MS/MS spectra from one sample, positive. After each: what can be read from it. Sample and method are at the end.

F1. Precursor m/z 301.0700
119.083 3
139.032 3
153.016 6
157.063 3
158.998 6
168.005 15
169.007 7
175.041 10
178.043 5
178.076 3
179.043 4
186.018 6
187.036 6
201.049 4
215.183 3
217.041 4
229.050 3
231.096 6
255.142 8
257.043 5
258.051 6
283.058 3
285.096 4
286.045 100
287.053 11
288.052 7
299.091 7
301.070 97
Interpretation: Composition C16H13O6+; not identified further. Retention time: 4.1 min.

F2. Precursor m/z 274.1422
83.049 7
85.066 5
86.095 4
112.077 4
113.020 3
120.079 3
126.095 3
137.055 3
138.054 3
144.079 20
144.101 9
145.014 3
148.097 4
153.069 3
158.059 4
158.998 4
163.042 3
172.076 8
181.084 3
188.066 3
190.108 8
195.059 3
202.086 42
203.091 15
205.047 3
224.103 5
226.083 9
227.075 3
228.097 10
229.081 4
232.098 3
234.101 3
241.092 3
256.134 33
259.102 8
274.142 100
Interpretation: Composition C16H20NO3+; not identified further. This scan alone may not settle the call. Retention time: 1.2 min.

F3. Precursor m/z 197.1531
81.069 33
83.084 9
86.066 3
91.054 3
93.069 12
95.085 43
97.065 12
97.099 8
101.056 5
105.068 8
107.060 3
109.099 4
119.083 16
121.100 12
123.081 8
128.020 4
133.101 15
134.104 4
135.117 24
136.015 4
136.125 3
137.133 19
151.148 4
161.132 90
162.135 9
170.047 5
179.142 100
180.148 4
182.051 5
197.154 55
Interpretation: Mass differences fit H2O to 179.142, 2 H2O to 161.132. Ranked ion formulas (unconfirmed): C12H21O2+ (51% of fragment height). If C12H21O2+: peaks explained: 179.142 C12H19O+, 161.132 C12H17+, 95.085 C7H11+, 81.069 C6H9+. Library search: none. Retention time: 4.3 min.

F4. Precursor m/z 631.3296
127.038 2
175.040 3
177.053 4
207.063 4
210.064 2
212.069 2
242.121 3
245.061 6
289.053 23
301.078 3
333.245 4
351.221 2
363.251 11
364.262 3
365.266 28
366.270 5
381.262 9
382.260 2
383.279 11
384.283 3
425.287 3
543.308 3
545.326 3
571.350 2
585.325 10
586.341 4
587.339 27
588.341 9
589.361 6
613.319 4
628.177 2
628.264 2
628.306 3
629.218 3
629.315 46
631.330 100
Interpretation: Mass differences fit CO2 to 587.339. Main product ions: 587.339 C28H52NaO11+, 289.053 C9H14NaO9+. Ion C29H52NaO13+, likely [M+Na]+ of C29H52O13; structure open. Confidence 0.76. Retention time: 3.6 min.

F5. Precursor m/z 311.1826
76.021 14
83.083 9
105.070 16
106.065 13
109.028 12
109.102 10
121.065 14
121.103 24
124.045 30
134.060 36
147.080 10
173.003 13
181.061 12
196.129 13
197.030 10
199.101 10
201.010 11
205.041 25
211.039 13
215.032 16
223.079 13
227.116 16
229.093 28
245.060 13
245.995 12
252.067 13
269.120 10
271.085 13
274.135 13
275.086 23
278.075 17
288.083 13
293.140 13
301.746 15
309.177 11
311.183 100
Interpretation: By mass alone: 109.028 C6H5O2+, 106.065 C7H8N+. Formula: undetermined. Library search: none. Retention time: 3.8 min.

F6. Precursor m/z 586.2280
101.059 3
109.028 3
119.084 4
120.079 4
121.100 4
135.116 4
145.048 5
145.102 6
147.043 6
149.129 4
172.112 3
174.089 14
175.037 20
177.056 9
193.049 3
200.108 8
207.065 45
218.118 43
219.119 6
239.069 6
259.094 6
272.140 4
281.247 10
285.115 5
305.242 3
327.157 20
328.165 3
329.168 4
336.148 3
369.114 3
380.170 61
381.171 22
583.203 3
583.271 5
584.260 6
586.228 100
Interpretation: By mass alone: 135.116 C10H15+, 101.059 C5H9O2+. Formula: undetermined. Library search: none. Retention time: 3.0 min.

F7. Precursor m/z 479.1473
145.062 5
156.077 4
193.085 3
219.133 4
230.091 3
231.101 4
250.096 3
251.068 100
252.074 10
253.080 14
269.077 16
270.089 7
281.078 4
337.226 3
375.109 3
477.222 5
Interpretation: Best ion formula, uncertain: C28H24NaO6+. This scan alone may not settle the call. Retention time: 4.7 min.

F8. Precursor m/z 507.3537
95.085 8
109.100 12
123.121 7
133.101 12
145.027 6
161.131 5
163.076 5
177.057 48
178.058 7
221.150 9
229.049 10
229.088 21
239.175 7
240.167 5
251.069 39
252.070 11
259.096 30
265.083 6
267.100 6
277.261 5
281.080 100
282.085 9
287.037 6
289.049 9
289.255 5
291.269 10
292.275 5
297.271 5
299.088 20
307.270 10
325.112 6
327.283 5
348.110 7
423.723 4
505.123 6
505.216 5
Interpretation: Best ion formula, uncertain: C26H51O9+. This ion alone may not settle the call. Much of the strong signal is not assigned to this ion. Retention time: 3.3 min.

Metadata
Species: Citrus sinensis
Acquired on: maXis 4G
Preparation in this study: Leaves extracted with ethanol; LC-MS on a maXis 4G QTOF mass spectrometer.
Material: leaf
Extract: ethanol
Method: maXis 4G LC-MS
Title: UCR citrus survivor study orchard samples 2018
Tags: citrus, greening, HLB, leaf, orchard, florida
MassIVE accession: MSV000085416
